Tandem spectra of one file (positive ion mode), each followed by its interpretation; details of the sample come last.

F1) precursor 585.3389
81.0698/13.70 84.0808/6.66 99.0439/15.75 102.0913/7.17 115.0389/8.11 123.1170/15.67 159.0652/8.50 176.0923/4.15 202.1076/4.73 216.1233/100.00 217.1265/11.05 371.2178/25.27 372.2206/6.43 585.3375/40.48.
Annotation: Best ion formula, uncertain: C29H49N2O10+. Observed at 757 s.
Annotated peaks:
  81.0698 = C6H9+
  84.0808 = C5H10N+
  99.0439 = C5H7O2+
  102.0913 = C5H12NO+
  115.0389 = C5H7O3+
  123.1170 = C9H15+
  159.0652 = C7H11O4+
  176.0923 = C7H14NO4+
  202.1076 = C9H16NO4+
  216.1233 = C10H18NO4+
  371.2178 = C18H31N2O6+
  585.3375 = C29H49N2O10+ (precursor)

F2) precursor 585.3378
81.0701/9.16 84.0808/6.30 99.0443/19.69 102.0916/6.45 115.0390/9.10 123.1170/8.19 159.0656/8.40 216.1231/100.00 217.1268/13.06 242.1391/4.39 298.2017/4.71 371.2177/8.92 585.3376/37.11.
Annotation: Best ion formula, uncertain: C29H49N2O10+. Observed at 760 s.
Annotated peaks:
  81.0701 = C6H9+
  84.0808 = C5H10N+
  99.0443 = C5H7O2+
  102.0916 = C5H12NO+
  115.0390 = C5H7O3+
  123.1170 = C9H15+
  159.0656 = C7H11O4+
  216.1231 = C10H18NO4+
  242.1391 = C12H20NO4+
  298.2017 = C16H28NO4+
  371.2177 = C18H31N2O6+
  585.3376 = C29H49N2O10+ (precursor)

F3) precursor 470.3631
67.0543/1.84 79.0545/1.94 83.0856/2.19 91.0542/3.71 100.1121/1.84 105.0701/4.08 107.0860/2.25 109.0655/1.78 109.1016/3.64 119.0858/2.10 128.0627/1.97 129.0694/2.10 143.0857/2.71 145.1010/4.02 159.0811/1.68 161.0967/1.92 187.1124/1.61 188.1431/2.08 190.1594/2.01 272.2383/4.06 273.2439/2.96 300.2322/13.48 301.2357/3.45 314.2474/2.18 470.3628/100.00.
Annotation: Composition C30H48NO3+; not identified further. This scan alone may not settle the call. Observed at 786 s.
Annotated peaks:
  67.0543 = C5H7+
  79.0545 = C6H7+
  83.0856 = C6H11+
  91.0542 = C7H7+
  100.1121 = C6H14N+
  105.0701 = C8H9+
  107.0860 = C8H11+
  109.0655 = C7H9O+
  109.1016 = C8H13+
  119.0858 = C9H11+
  128.0627 = C10H8+•
  129.0694 = C10H9+
  143.0857 = C11H11+
  145.1010 = C11H13+
  159.0811 = C11H11O+
  161.0967 = C11H13O+
  187.1124 = C13H15O+
  188.1431 = C13H18N+
  190.1594 = C13H20N+
  272.2383 = C19H30N+
  273.2439 = C16H33O3+
  300.2322 = C20H30NO+
  314.2474 = C21H32NO+
  470.3628 = C30H48NO3+ (precursor)

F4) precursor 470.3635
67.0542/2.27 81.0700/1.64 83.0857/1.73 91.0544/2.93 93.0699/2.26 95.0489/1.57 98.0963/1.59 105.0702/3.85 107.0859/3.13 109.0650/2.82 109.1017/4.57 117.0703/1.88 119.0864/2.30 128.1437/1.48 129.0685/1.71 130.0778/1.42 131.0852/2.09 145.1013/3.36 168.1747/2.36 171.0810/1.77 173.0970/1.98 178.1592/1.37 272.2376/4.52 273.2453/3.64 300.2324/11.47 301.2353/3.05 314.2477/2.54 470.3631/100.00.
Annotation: Composition C30H48NO3+; not identified further. This scan alone may not settle the call. Observed at 788 s.
Annotated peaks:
  67.0542 = C5H7+
  81.0700 = C6H9+
  83.0857 = C6H11+
  91.0544 = C7H7+
  93.0699 = C7H9+
  95.0489 = C6H7O+
  98.0963 = C6H12N+
  105.0702 = C8H9+
  107.0859 = C8H11+
  109.0650 = C7H9O+
  109.1017 = C8H13+
  117.0703 = C9H9+
  119.0864 = C9H11+
  128.1437 = C8H18N+
  130.0778 = C10H10+•
  131.0852 = C10H11+
  145.1013 = C11H13+
  168.1747 = C11H22N+
  171.0810 = C12H11O+
  173.0970 = C12H13O+
  178.1592 = C12H20N+
  272.2376 = C19H30N+
  273.2453 = C19H31N+•
  300.2324 = C20H30NO+
  314.2477 = C21H32NO+
  470.3631 = C30H48NO3+ (precursor)

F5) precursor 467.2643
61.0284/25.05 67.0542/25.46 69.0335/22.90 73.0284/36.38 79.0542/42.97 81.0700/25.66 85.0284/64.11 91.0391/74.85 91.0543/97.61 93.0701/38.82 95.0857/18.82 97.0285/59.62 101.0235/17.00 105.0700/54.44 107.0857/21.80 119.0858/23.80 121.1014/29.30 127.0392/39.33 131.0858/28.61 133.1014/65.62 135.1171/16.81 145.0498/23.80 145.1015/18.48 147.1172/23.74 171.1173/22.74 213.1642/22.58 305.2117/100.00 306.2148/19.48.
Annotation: Likely the lipid MGMG 16:4 (C25H40O9, [M+H-H2O]+). Observed at 804 s.
Annotated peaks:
  61.0284 = C2H5O2+
  67.0542 = C5H7+
  69.0335 = C4H5O+
  73.0284 = C3H5O2+
  79.0542 = C6H7+
  81.0700 = C6H9+
  85.0284 = C4H5O2+
  91.0391 = C3H7O3+
  91.0543 = C7H7+
  93.0701 = C7H9+
  95.0857 = C7H11+
  97.0285 = C5H5O2+
  101.0235 = C4H5O3+
  105.0700 = C8H9+
  107.0857 = C8H11+
  119.0858 = C9H11+
  121.1014 = C9H13+
  127.0392 = C6H7O3+
  131.0858 = C10H11+
  133.1014 = C10H13+
  135.1171 = C10H15+
  145.0498 = C6H9O4+
  145.1015 = C11H13+
  147.1172 = C11H15+
  171.1173 = C13H15+
  213.1642 = C16H21+
  305.2117 = C19H29O3+

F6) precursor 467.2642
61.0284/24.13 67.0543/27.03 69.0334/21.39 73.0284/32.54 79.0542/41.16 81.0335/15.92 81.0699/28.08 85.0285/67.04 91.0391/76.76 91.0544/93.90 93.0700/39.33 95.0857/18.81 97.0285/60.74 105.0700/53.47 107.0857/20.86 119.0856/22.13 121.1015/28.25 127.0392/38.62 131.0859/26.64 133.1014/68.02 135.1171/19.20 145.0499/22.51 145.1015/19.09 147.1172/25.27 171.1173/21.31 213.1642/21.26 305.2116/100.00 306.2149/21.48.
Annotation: Likely the lipid MGMG 16:4 (C25H40O9, [M+H-H2O]+). Observed at 805 s.
Annotated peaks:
  61.0284 = C2H5O2+
  67.0543 = C5H7+
  69.0334 = C4H5O+
  73.0284 = C3H5O2+
  79.0542 = C6H7+
  81.0335 = C5H5O+
  81.0699 = C6H9+
  85.0285 = C4H5O2+
  91.0391 = C3H7O3+
  91.0544 = C7H7+
  93.0700 = C7H9+
  95.0857 = C7H11+
  97.0285 = C5H5O2+
  105.0700 = C8H9+
  107.0857 = C8H11+
  119.0856 = C9H11+
  121.1015 = C9H13+
  127.0392 = C6H7O3+
  131.0859 = C10H11+
  133.1014 = C10H13+
  135.1171 = C10H15+
  145.0499 = C6H9O4+
  145.1015 = C11H13+
  147.1172 = C11H15+
  171.1173 = C13H15+
  213.1642 = C16H21+
  305.2116 = C19H29O3+

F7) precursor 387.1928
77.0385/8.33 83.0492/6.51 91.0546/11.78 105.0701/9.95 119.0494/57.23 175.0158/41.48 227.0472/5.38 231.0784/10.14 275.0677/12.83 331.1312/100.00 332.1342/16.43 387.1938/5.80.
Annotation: Best ion formula, uncertain: C21H27N2O5+. This scan alone may not settle the call. Observed at 826 s.

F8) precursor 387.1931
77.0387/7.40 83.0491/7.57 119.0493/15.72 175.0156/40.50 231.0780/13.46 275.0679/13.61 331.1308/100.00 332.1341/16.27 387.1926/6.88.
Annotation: Best ion formula, uncertain: C21H27N2O5+. This scan alone may not settle the call. Observed at 827 s.
Annotated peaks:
  77.0387 = C6H5+
  83.0491 = C5H7O+
  119.0493 = C8H7O+
  231.0780 = C12H11N2O3+
  275.0679 = C13H11N2O5+
  331.1308 = C17H19N2O5+
  387.1926 = C21H27N2O5+ (precursor)

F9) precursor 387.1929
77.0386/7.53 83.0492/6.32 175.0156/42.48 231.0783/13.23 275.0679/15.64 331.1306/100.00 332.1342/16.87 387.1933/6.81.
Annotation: Best ion formula, uncertain: C21H27N2O5+. This scan alone may not settle the call. Observed at 831 s.
Annotated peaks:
  77.0386 = C6H5+
  83.0492 = C5H7O+
  275.0679 = C13H11N2O5+
  331.1306 = C17H19N2O5+
  387.1933 = C21H27N2O5+ (precursor)

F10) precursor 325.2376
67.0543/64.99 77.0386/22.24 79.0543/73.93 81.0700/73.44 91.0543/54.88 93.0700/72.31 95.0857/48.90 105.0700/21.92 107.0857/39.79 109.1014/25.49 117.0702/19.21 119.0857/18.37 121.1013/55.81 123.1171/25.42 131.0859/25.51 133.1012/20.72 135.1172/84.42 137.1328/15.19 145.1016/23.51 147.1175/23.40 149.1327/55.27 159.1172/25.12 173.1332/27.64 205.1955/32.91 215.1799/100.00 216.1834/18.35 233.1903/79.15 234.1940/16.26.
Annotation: Likely the lipid MG 16:3 (C19H32O4, [M+H]+). Observed at 839 s.
Annotated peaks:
  67.0543 = C5H7+
  77.0386 = C6H5+
  79.0543 = C6H7+
  81.0700 = C6H9+
  91.0543 = C7H7+
  93.0700 = C7H9+
  95.0857 = C7H11+
  105.0700 = C8H9+
  107.0857 = C8H11+
  109.1014 = C8H13+
  117.0702 = C9H9+
  119.0857 = C9H11+
  121.1013 = C9H13+
  123.1171 = C9H15+
  131.0859 = C10H11+
  133.1012 = C10H13+
  135.1172 = C10H15+
  137.1328 = C10H17+
  145.1016 = C11H13+
  147.1175 = C11H15+
  149.1327 = C11H17+
  159.1172 = C12H15+
  173.1332 = C13H17+
  205.1955 = C15H25+
  215.1799 = C16H23+
  233.1903 = C16H25O+

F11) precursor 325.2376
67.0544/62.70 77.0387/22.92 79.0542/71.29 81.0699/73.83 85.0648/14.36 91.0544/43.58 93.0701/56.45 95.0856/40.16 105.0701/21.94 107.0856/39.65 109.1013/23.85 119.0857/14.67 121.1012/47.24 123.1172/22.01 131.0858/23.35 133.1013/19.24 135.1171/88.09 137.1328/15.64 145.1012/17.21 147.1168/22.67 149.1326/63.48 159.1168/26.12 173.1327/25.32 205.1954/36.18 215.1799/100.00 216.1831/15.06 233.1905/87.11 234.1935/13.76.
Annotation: Likely the lipid MG 16:3 (C19H32O4, [M+H]+). Observed at 842 s.
Annotated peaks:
  67.0544 = C5H7+
  77.0387 = C6H5+
  79.0542 = C6H7+
  81.0699 = C6H9+
  85.0648 = C5H9O+
  91.0544 = C7H7+
  93.0701 = C7H9+
  95.0856 = C7H11+
  105.0701 = C8H9+
  107.0856 = C8H11+
  109.1013 = C8H13+
  119.0857 = C9H11+
  121.1012 = C9H13+
  123.1172 = C9H15+
  131.0858 = C10H11+
  133.1013 = C10H13+
  135.1171 = C10H15+
  137.1328 = C10H17+
  145.1012 = C11H13+
  147.1168 = C11H15+
  149.1326 = C11H17+
  159.1168 = C12H15+
  173.1327 = C13H17+
  205.1954 = C15H25+
  215.1799 = C16H23+
  233.1905 = C16H25O+

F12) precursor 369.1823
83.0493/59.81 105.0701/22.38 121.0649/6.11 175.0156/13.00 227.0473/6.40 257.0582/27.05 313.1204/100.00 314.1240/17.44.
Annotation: Best ion formula, uncertain: C21H25N2O4+. Observed at 898 s.

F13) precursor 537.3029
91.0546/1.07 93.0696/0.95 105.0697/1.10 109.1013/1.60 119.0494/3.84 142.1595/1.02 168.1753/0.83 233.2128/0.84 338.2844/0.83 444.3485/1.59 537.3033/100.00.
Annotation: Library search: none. No formula scored well. By mass alone: 168.1753 C11H22N+, 142.1595 C9H20N+, 109.1013 C8H13+, 105.0697 C8H9+, 93.0696 C7H9+, 91.0546 C7H7+. Commonly read as 91.0546 (benzyl or tropylium), though other structures fit. Observed at 910 s.

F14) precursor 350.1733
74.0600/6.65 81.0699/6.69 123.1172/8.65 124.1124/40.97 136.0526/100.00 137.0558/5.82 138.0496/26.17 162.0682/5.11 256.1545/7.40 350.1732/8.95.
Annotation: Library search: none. No formula scored well. By mass alone: 124.1124 C8H14N+, 123.1172 C9H15+, 81.0699 C6H9+, 74.0600 C3H8NO+. Observed at 918 s.

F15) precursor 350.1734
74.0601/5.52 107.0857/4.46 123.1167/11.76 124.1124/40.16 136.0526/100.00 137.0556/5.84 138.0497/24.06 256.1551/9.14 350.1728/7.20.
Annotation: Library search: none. No formula scored well. By mass alone: 124.1124 C8H14N+, 123.1167 C9H15+, 74.0601 C3H8NO+. Observed at 919 s.

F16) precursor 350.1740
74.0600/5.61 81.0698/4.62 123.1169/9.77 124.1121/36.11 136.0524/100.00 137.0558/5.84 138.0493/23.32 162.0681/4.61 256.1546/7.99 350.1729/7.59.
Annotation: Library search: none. No formula scored well. By mass alone: 124.1121 C8H14N+, 123.1169 C9H15+, 74.0600 C3H8NO+. Observed at 922 s.

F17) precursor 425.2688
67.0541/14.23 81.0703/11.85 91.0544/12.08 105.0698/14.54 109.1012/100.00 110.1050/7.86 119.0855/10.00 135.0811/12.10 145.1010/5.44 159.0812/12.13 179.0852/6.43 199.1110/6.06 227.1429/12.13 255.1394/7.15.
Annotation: [M+H]+ of C27H36O4; a weak lead is Apo-10a(2)-fucoxanthinal, CC(C=CC=O)=CC=CC=C(C)C=CC=C(C)C(=O)CC12OC1(C)CC(O)CC2(C)C or something close to it. Class: Prenol lipids. Observed at 926 s.
Ranked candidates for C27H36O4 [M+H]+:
  Apo-10a(2)-fucoxanthinal, CC(C=CC=O)=CC=CC=C(C)C=CC=C(C)C(=O)CC12OC1(C)CC(O)CC2(C)C 0.40
  CC(C=CC=O)=CC=CC=C(C)C=CC=C(C)C(=O)CC(=O)C1(C)CC(O)CC1(C)C (in silico) 0.05
  none of these 0.55
Annotated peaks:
  67.0541 = C5H7+
  81.0703 = C6H9+
  91.0544 = C7H7+
  105.0698 = C8H9+
  109.1012 = C8H13+
  119.0855 = C9H11+
  135.0811 = C9H11O+
  145.1010 = C11H13+
  159.0812 = C11H11O+
  179.0852 = C14H11+
  199.1110 = C14H15O+
  227.1429 = C16H19O+
  255.1394 = C17H19O2+

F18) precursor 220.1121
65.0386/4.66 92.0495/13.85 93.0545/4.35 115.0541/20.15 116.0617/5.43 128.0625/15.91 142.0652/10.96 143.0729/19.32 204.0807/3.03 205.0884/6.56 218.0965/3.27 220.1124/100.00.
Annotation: Likely N-phenyl-2H-naphthalen-1-imine, C1=Cc2ccccc2C(=Nc2ccccc2)C1 (C16H13N, [M+H]+). Class: Naphthalenes. Observed at 938 s.
Ranked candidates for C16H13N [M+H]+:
  N-phenyl-2H-naphthalen-1-imine, C1=Cc2ccccc2C(=Nc2ccccc2)C1 0.71
  N-phenyl-1H-naphthalen-2-imine, C1=Cc2ccccc2CC1=Nc1ccccc1 0.06
  none of these 0.23
Annotated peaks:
  65.0386 = C5H5+
  92.0495 = C6H6N+
  115.0541 = C9H7+
  116.0617 = C9H8+•
  128.0625 = C10H8+•
  142.0652 = C10H8N+ (*N=C1CC=Cc2ccccc21)
  143.0729 = C10H9N+•
  204.0807 = C15H10N+
  205.0884 = C15H11N+•
  220.1124 = C16H14N+ (precursor)

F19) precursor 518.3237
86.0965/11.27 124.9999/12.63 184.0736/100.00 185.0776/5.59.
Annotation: C26H49NO7P+; most likely C26H48NO7P as [M+H]+. No structure assigned. Observed at 982 s.
Annotated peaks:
  86.0965 = C5H12N+
  124.9999 = C2H6O4P+
  184.0736 = C5H15NO4P+

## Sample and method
Source: Pseudo-nitzschia multistriata
MS platform: Bruker Daltonics maXis series
Study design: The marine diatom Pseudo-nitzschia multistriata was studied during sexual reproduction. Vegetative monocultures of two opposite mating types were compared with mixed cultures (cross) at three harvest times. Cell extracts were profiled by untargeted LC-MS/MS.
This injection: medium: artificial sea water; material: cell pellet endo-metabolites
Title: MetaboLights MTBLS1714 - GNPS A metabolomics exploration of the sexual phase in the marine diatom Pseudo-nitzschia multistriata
